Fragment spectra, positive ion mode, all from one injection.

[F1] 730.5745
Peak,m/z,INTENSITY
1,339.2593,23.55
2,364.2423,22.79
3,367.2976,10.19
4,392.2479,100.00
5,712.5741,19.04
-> The ion is C41H81NO7P+. Likely class: Glycerophospholipids. This scan alone may not settle the call. (p = 0.97). Eluted at 3649 s.

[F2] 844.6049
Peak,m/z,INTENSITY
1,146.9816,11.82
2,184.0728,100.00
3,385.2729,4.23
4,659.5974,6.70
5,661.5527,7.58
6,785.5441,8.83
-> Tentative composition C46H87NO10P+. (p = 0.66). Eluted at 3652 s.
Annotated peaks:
  m/z 184.0728 C5H15NO4P+
  m/z 659.5974 C43H79O4+

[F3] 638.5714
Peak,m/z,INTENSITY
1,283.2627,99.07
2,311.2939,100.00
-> Tentative composition C39H76NO5+. Eluted at 3656 s.
Annotated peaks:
  m/z 283.2627 C18H35O2+
  m/z 311.2939 C20H39O2+

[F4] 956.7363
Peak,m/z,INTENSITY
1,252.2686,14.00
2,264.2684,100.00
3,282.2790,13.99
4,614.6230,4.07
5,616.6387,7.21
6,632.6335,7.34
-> A weak lead: Hex2Cer 42:1;O2, C54H103NO13, [M+H-H2O]+. (p = 0.67). Eluted at 3660 s.
Annotated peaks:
  m/z 252.2686 C17H34N+
  m/z 264.2684 C18H34N+
  m/z 282.2790 C18H36NO+
  m/z 614.6230 C42H80NO+
  m/z 616.6387 C42H82NO+
  m/z 632.6335 C42H82NO2+

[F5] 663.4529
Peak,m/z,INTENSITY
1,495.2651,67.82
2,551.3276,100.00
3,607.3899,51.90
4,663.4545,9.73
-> Likely Tris(2,4-di-tert-butylphenyl)phosphate, CC(C)(C)c1ccc(OP(=O)(Oc2ccc(C(C)(C)C)cc2C(C)(C)C)Oc2ccc(C(C)(C)C)cc2C(C)(C)C)c(C(C)(C)C)c1 (C42H63O4P, [M+H]+). Likely class: Organic phosphoric acids and derivatives. (p = 0.80). Eluted at 3674 s.
Annotated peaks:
  m/z 495.2651 C30H40O4P+
  m/z 551.3276 C34H48O4P+
  m/z 607.3899 C38H56O4P+ (loss of C4H8)
  m/z 663.4545 C42H64O4P+ precursor
Possible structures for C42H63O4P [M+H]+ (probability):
  80% Tris(2,4-di-tert-butylphenyl)phosphate, CC(C)(C)c1ccc(OP(=O)(Oc2ccc(C(C)(C)C)cc2C(C)(C)C)Oc2ccc(C(C)(C)C)cc2C(C)(C)C)c(C(C)(C)C)c1
  4% tris(3,5-ditert-butylphenyl) phosphate, CC(C)(C)c1cc(OP(=O)(Oc2cc(C(C)(C)C)cc(C(C)(C)C)c2)Oc2cc(C(C)(C)C)cc(C(C)(C)C)c2)cc(C(C)(C)C)c1
  16% something else

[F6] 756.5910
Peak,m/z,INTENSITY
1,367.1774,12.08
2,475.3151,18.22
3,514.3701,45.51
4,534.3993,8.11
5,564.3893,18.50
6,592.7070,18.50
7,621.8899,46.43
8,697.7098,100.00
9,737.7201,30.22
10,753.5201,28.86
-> The ion is C43H83NO7P+. This scan alone may not settle the call. Eluted at 3677 s.

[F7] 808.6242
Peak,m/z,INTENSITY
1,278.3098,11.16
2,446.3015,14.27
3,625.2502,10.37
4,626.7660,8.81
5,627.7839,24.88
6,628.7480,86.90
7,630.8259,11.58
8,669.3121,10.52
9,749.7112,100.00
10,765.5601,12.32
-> The ion is C47H87NO7P+. This scan alone may not settle the call. Much of the strong signal is not assigned to this ion. Eluted at 3677 s.

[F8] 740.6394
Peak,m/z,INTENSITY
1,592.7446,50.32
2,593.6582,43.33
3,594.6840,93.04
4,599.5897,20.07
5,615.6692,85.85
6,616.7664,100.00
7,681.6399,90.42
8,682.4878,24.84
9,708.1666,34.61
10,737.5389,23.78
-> The ion is C44H86NO7+. This scan alone may not settle the call. Eluted at 3678 s.

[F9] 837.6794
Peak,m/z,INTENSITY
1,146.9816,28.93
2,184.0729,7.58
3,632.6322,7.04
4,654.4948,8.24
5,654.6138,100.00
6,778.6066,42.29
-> Probably SM 42:1;O2, C47H95N2O6P, as [M+Na]+. (p = 0.81). Eluted at 3678 s.
Annotated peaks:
  m/z 146.9816 C2H5NaO4P+
  m/z 654.6138 C42H81NNaO2+
  m/z 778.6066 C44H86NNaO6P+ (loss of C3H9N)

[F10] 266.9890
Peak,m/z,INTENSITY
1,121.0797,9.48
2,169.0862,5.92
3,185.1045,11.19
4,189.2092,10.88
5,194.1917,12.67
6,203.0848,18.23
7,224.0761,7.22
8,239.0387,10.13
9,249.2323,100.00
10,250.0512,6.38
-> Reads as inorganic or metal-containing ion. This scan alone may not settle the call. (p = 0.78). Eluted at 3687 s.

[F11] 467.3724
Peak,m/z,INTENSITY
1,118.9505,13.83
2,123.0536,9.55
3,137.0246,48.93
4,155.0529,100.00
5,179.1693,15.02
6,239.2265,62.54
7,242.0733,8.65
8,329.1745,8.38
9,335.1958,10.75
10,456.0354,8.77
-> Tentative composition C28H51O5+. This scan alone may not settle the call. Eluted at 3691 s.

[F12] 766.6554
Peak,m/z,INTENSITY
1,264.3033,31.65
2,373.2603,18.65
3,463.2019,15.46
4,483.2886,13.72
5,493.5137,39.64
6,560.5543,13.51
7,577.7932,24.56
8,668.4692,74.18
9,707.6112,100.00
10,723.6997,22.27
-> The ion is C46H88NO7+. This scan alone may not settle the call. Eluted at 3692 s.

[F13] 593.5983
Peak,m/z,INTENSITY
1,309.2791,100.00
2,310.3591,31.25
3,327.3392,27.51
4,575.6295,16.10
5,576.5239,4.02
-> Tentative composition C38H77N2O2+. This scan alone may not settle the call. (p = 0.73). Eluted at 3694 s.
Annotated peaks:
  m/z 309.2791 C20H37O2+
Possible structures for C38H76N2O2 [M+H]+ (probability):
  31% CCCCCCCCCCCCCCCCCC(=O)NCCNC(=O)CCCCCCCCCCCCCCCCC
  69% something else

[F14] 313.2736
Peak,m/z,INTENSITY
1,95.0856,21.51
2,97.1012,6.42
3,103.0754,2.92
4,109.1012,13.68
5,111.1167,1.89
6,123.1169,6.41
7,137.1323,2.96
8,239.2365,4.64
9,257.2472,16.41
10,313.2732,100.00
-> Probably MG 16:0, C19H38O4, as [M+H-H2O]+. (p = 0.74). Eluted at 3707 s.
Annotated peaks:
  m/z 95.0856 C7H11+
  m/z 97.1012 C7H13+
  m/z 103.0754 C5H11O2+
  m/z 109.1012 C8H13+
  m/z 111.1167 C8H15+
  m/z 123.1169 C9H15+
  m/z 137.1323 C10H17+
  m/z 239.2365 C16H31O+ (loss of C3H6O2)
  m/z 257.2472 C16H33O2+ (loss of C3H4O)
  m/z 313.2732 C19H37O3+ precursor

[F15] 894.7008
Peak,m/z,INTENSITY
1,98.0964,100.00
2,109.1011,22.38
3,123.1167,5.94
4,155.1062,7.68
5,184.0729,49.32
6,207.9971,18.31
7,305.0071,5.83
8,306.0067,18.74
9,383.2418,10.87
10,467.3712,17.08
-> Fragments with one fitting formula: 123.1167 C9H15+, 109.1011 C8H13+, 98.0964 C6H12N+. No confident formula. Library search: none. Eluted at 3715 s.

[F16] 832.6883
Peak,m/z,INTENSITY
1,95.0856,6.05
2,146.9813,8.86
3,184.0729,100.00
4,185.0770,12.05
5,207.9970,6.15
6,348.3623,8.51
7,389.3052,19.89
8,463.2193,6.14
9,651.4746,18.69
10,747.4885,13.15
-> Fragments with one fitting formula: 95.0856 C7H11+. No confident formula. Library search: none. Eluted at 3717 s.

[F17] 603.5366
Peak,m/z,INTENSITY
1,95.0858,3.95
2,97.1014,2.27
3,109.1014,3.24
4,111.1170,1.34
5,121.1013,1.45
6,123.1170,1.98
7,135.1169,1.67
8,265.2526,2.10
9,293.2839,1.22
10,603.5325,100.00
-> Formula candidates: C39H71O4+ (score 0.56, explains 96%). If right, neutral C39H70O4, [M+H]+. Under C39H71O4+: fragment formulas: 293.2839 C20H37O+, 265.2526 C18H33O+, 135.1169 C10H15+, 123.1170 C9H15+, 121.1013 C9H13+, 111.1170 C8H15+, 109.1014 C8H13+, 97.1014 C7H13+, 95.0858 C7H11+. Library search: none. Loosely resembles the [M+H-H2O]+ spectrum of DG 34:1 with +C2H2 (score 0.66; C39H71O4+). Eluted at 3735 s.

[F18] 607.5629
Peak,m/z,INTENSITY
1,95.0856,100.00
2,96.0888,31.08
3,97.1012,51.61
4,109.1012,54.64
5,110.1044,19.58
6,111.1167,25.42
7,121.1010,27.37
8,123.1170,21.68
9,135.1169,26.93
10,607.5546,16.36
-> Fragments with one fitting formula: 135.1169 C10H15+, 123.1170 C9H15+, 121.1010 C9H13+, 111.1167 C8H15+, 109.1012 C8H13+, 97.1012 C7H13+, 95.0856 C7H11+. Formula candidates: C39H75O4+ (score 0.15, explains 69%). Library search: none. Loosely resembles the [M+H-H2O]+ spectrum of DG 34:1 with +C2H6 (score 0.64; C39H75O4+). Eluted at 3748 s.

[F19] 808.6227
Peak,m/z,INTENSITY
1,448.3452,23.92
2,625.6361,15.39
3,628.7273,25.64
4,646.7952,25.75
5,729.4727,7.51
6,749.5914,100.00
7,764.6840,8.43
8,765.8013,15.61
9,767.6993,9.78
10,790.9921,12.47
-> Tentative composition C47H87NO7P+. This scan alone may not settle the call. Eluted at 3759 s.

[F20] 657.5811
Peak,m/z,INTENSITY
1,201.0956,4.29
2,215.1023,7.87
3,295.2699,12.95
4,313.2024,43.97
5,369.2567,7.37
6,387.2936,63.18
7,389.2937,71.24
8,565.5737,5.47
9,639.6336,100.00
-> The ion is C43H77O4+. This scan alone may not settle the call. Much of the strong signal is not assigned to this ion. Eluted at 3769 s.

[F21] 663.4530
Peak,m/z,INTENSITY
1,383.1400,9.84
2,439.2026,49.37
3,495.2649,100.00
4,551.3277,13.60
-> Likely Tris(2,4-di-tert-butylphenyl)phosphate, CC(C)(C)c1ccc(OP(=O)(Oc2ccc(C(C)(C)C)cc2C(C)(C)C)Oc2ccc(C(C)(C)C)cc2C(C)(C)C)c(C(C)(C)C)c1 or a close isomer (C42H63O4P, [M+H]+). Likely class: Organic phosphoric acids and derivatives. (p = 0.83). Eluted at 3770 s.
Annotated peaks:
  m/z 383.1400 C22H24O4P+
  m/z 439.2026 C26H32O4P+
  m/z 495.2649 C30H40O4P+
  m/z 551.3277 C34H48O4P+
Possible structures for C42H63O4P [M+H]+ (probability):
  43% Tris(2,4-di-tert-butylphenyl)phosphate, CC(C)(C)c1ccc(OP(=O)(Oc2ccc(C(C)(C)C)cc2C(C)(C)C)Oc2ccc(C(C)(C)C)cc2C(C)(C)C)c(C(C)(C)C)c1
  3% tris(3,5-ditert-butylphenyl) phosphate, CC(C)(C)c1cc(OP(=O)(Oc2cc(C(C)(C)C)cc(C(C)(C)C)c2)Oc2cc(C(C)(C)C)cc(C(C)(C)C)c2)cc(C(C)(C)C)c1
  54% something else

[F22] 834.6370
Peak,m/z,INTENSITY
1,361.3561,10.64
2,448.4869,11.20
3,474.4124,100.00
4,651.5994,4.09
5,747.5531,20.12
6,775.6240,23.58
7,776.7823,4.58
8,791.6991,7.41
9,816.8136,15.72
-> Tentative composition C49H89NO7P+. Eluted at 3779 s.

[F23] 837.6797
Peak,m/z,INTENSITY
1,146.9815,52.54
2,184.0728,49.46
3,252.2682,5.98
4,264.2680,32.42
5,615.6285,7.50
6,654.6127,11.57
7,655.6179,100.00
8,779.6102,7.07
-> The ion is C47H95N2NaO6P+. (p = 0.96). Eluted at 3831 s.
Annotated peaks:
  m/z 146.9815 C2H5NaO4P+
  m/z 252.2682 C17H34N+
  m/z 264.2680 C18H34N+

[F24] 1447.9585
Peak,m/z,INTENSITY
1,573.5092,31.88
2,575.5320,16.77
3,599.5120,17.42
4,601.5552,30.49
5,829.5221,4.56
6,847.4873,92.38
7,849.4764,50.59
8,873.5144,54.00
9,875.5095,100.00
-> Tentative composition C79H142NaO17P2+. Another ion of the same compound would help confirm this. Much of the strong signal is not assigned to this ion. Eluted at 3841 s.

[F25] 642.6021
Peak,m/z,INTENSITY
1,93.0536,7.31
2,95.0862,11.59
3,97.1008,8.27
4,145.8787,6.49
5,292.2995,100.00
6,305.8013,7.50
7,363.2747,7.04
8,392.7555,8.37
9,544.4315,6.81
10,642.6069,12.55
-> Tentative composition C39H80NO5+. (p = 0.77). Eluted at 3845 s.
Annotated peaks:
  m/z 93.0536 C3H9O3+
  m/z 95.0862 C7H11+
  m/z 97.1008 C7H13+
  m/z 292.2995 C20H38N+
  m/z 642.6069 C39H80NO5+ precursor

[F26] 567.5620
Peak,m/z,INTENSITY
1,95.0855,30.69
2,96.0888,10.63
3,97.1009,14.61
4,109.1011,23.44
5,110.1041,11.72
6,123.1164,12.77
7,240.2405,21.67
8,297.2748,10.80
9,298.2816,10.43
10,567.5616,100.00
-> Fragments with one fitting formula: 123.1164 C9H15+, 109.1011 C8H13+, 97.1009 C7H13+, 95.0855 C7H11+. No confident formula. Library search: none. Eluted at 3855 s.

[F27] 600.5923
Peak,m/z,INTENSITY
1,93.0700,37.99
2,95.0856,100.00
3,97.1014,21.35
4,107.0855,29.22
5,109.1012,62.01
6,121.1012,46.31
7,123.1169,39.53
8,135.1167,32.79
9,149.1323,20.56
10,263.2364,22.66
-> Formula candidates: C37H78NO4+ (score 0.85, explains 100%). If right, neutral C37H74O4, [M+NH4]+. Under C37H78NO4+: assigned ions: 263.2364 C18H31O+, 149.1323 C11H17+, 135.1167 C10H15+, 123.1169 C9H15+, 121.1012 C9H13+, 109.1012 C8H13+, 107.0855 C8H11+, 97.1014 C7H13+, 95.0856 C7H11+, 93.0700 C7H9+. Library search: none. Eluted at 3863 s.

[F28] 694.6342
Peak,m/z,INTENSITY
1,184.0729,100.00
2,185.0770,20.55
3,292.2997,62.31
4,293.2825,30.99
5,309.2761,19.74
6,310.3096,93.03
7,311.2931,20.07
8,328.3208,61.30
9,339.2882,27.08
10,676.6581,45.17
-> No confident formula. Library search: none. Eluted at 3868 s.

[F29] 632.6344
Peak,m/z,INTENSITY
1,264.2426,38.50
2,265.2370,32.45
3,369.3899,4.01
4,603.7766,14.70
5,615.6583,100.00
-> The ion is C42H82NO2+. This scan alone may not settle the call. Much of the strong signal is not assigned to this ion. Eluted at 3875 s.

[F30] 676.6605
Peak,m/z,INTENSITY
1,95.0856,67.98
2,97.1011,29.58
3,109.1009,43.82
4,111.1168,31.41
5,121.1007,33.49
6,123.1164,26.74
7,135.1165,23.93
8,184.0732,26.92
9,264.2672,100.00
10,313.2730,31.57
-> Probably Cer 44:2;O2, C44H85NO3, as [M+H]+. (p = 0.71). Eluted at 3876 s.
Annotated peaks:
  m/z 95.0856 C7H11+
  m/z 97.1011 C7H13+
  m/z 109.1009 C8H13+
  m/z 111.1168 C8H15+
  m/z 121.1007 C9H13+
  m/z 123.1164 C9H15+
  m/z 135.1165 C10H15+
  m/z 264.2672 C18H34N+
  m/z 313.2730 C19H37O3+

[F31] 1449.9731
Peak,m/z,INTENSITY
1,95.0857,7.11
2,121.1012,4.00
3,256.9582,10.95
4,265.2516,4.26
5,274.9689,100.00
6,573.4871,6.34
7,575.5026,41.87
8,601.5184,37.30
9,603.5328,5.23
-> Tentative composition C79H144NaO17P2+. (p = 0.64). Eluted at 3887 s.
Annotated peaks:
  m/z 95.0857 C7H11+
  m/z 121.1012 C9H13+
  m/z 256.9582 C3H8NaO8P2+
  m/z 265.2516 C18H33O+
  m/z 274.9689 C3H10NaO9P2+

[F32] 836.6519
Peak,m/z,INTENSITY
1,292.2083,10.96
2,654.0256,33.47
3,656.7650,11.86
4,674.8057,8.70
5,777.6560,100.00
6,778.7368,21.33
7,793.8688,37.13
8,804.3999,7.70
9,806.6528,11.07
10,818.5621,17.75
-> The ion is C49H91NO7P+. This scan alone may not settle the call. Eluted at 3895 s.

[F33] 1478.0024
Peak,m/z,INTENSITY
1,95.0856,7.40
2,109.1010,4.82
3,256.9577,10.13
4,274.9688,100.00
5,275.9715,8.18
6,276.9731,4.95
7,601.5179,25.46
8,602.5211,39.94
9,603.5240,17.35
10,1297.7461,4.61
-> A weak lead: CL 72:5, C81H148O17P2, [M+Na]+. (p = 0.55). Eluted at 3899 s.
Annotated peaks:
  m/z 95.0856 C7H11+
  m/z 109.1010 C8H13+
  m/z 256.9577 C3H8NaO8P2+
  m/z 274.9688 C3H10NaO9P2+

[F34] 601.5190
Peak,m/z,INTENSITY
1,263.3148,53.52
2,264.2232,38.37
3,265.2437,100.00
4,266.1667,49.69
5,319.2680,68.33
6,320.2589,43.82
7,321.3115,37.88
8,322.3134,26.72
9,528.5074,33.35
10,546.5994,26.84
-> Tentative composition C39H69O4+. This scan alone may not settle the call. Much of the strong signal is not assigned to this ion. Eluted at 3915 s.

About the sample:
Species: Homo sapiens
Instrument: LTQ Orbitrap Velos
Study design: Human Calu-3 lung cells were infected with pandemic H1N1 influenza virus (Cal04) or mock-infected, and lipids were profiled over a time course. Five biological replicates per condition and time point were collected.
This injection: material: cultured lung cells, lipid extract; strain: Calu-3; time: 36 h; extract: MPLEx chloroform/methanol, organic phase (lipids); method: lipidomics LC-MS/MS, positive mode, C18 column, LTQ Orbitrap Velos; treatment: pandemic H1N1 influenza virus (Cal04)
Data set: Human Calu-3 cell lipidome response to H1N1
